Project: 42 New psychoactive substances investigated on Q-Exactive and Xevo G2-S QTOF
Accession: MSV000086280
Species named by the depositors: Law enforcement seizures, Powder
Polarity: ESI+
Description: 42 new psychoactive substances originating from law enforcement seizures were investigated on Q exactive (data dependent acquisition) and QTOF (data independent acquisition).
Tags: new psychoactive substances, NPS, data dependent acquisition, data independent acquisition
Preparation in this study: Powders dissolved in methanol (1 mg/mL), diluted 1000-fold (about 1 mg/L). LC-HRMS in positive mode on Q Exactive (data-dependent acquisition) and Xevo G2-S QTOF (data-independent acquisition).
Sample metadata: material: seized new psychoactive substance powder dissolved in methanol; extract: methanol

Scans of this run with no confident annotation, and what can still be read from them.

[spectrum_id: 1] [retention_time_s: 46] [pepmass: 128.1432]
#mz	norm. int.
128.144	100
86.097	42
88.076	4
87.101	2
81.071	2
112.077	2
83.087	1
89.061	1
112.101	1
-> Tentative formulas, best first: C8H18N+ (score 0.72, explains 50%). The first would be C8H17N as [M+H]+. Losses from the precursor: C3H6 to 86.097. Small ions: 86.097 C5H12N+.

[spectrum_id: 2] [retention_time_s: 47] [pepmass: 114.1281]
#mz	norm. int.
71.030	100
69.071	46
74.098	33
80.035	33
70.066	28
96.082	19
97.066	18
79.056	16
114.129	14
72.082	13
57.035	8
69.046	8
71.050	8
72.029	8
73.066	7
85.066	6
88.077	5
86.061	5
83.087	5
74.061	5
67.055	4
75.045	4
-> Likely formula C7H15N ([M+H]+, ion C7H16N+).

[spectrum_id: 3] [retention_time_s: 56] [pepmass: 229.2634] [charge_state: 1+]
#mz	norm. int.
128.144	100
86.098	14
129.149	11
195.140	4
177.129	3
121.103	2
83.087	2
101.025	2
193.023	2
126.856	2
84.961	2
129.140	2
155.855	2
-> Likely formula C14H32N2 ([M+H]+, ion C14H33N2+). Confidence 0.85.
Peaks:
m/z 128.144 C8H18N+ (loss of C6H15N)
m/z 86.098 C5H12N+ (loss of C9H21N)

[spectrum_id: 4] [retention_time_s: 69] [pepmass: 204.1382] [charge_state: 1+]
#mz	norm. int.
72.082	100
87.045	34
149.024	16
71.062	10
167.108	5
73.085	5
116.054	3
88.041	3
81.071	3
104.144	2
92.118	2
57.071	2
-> Best ion formula, uncertain: C13H18NO+. The call may need more than this one scan. Confidence 0.66.
Peaks:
m/z 72.082 C4H10N+ (loss of C9H8O)

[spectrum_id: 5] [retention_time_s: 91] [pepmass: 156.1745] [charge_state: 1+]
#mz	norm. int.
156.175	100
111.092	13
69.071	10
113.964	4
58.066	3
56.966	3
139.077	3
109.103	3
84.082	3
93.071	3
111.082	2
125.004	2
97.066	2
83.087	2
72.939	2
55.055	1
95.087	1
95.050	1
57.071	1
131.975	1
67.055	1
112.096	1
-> Composition C10H22N+; not identified further.

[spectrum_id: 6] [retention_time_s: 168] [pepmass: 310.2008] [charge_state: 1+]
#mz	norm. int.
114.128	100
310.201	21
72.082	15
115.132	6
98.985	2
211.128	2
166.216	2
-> Best ion formula, uncertain: C17H28NO4+. Confidence 0.74.
Peaks:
m/z 310.201 C17H28NO4+ precursor
m/z 114.128 C7H16N+ (loss of C10H12O4)
m/z 72.082 C4H10N+

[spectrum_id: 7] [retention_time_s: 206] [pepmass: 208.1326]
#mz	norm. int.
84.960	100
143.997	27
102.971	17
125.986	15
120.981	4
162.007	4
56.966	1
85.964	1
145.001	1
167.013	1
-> Best ion formula, uncertain: C12H18NO2+. The call may need more than this one scan. Much of the strong signal is not assigned to this ion.

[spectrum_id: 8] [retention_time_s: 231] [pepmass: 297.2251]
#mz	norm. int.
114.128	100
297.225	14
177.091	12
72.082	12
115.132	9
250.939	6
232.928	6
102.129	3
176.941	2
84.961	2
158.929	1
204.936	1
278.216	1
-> Likely formula C17H29NO3 ([M+H]+, ion C17H30NO3+). Class: Benzene and substituted derivatives. What was isolated is the M+1 isotope of that ion. Confidence 0.85.

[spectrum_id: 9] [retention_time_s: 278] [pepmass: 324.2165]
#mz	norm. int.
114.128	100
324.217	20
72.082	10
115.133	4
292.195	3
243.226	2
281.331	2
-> Best ion formula, uncertain: C18H30NO4+. Confidence 0.63.
Peaks:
m/z 324.217 C18H30NO4+ precursor
m/z 114.128 C7H16N+
m/z 72.082 C4H10N+

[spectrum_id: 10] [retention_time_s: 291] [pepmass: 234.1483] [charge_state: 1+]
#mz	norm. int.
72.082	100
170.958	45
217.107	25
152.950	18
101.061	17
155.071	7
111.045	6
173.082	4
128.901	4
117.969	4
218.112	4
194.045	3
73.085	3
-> Small ions: 111.045 C6H7O2+, 101.061 C5H9O2+, 72.082 C4H10N+.

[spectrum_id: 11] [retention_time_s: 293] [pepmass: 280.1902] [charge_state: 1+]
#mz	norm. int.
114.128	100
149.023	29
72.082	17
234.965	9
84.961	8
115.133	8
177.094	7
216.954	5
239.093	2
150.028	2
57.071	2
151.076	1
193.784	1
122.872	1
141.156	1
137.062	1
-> Likely formula C16H25NO3 ([M+H]+, ion C16H26NO3+). Confidence 0.82.
Peaks:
m/z 149.023 C8H5O3+ (loss of C8H21N)
m/z 114.128 C7H16N+ (loss of C9H10O3)
m/z 72.082 C4H10N+

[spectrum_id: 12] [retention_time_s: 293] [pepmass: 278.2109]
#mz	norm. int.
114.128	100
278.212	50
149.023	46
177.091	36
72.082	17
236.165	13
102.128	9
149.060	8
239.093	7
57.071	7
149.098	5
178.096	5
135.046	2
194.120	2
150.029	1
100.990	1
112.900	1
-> Likely formula C17H27NO2 ([M+H]+, ion C17H28NO2+). Confidence 0.79.
Peaks:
m/z 278.212 C17H28NO2+ precursor
m/z 236.165 C14H22NO2+ (loss of C3H6)
m/z 177.091 C11H13O2+ (loss of C6H15N)
m/z 149.098 C10H13O+ (loss of C7H15NO)
m/z 149.060 C9H9O2+ (loss of C8H19N)
m/z 114.128 C7H16N+ (loss of C10H12O2)
m/z 102.128 C6H16N+ (loss of C11H12O2)
m/z 72.082 C4H10N+
m/z 57.071 C4H9+

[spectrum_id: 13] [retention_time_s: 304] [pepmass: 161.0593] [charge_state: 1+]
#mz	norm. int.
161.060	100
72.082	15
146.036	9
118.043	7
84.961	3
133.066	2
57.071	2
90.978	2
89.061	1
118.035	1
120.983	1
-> Best ion formula, uncertain: C10H9O2+. The call may need more than this one scan.

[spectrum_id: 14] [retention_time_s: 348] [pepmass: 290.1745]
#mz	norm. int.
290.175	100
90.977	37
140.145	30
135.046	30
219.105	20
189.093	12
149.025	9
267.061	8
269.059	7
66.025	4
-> Composition C17H24NO3+; not identified further. Class: Benzodioxoles. Confidence 1.00.
Peaks:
m/z 290.175 C17H24NO3+ precursor
m/z 189.093 C12H13O2+ (loss of C5H11NO)
m/z 149.025 C8H5O3+ (loss of C9H19N)
m/z 140.145 C9H18N+ (loss of C8H6O3)
m/z 135.046 C8H7O2+ (loss of C9H17NO)

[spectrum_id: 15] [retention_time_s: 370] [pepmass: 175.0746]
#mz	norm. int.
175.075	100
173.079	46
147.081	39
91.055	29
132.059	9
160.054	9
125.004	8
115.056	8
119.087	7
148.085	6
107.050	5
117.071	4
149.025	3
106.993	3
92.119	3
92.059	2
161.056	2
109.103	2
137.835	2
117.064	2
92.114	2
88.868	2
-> Composition C11H11O2+; not identified further. Confidence 1.00.
Peaks:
m/z 175.075 C11H11O2+ precursor
m/z 147.081 C10H11O+ (loss of CO)
m/z 119.087 C9H11+ (loss of C2O2)
m/z 117.071 C9H9+ (loss of C2H2O2)
m/z 115.056 C9H7+ (loss of C2H4O2)
m/z 107.050 C7H7O+ (loss of C4H4O)
m/z 91.055 C7H7+ (loss of C4H4O2)

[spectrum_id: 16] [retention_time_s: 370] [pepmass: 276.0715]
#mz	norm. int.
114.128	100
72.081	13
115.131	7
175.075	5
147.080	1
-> Tentative formulas, best first: C11H18NO3S2+ (score 0.41, explains 86%). Small ions: 72.081 C4H10N+.

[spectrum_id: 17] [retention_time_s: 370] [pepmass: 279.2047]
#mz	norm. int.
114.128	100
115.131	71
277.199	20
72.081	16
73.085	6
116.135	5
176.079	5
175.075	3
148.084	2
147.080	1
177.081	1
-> Small ions: 114.128 C7H16N+, 72.081 C4H10N+.

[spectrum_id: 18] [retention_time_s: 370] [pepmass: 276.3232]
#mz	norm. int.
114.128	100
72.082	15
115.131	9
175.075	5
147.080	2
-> Small ions: 72.082 C4H10N+.

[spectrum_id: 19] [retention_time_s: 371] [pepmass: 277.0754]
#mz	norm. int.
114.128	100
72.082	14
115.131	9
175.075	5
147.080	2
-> Small ions: 72.082 C4H10N+.

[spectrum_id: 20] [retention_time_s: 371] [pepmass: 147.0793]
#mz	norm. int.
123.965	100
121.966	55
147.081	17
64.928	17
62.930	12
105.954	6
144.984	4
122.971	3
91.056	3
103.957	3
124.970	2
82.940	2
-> Best ion formula, uncertain: C10H11O+. May be an in-source fragment. Much of the strong signal is not assigned to this ion.

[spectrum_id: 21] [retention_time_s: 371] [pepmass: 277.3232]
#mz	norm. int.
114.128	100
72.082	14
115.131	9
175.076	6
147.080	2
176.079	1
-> Small ions: 72.082 C4H10N+.

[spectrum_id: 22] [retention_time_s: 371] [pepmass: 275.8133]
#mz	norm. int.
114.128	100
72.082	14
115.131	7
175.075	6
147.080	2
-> Small ions: 72.082 C4H10N+.
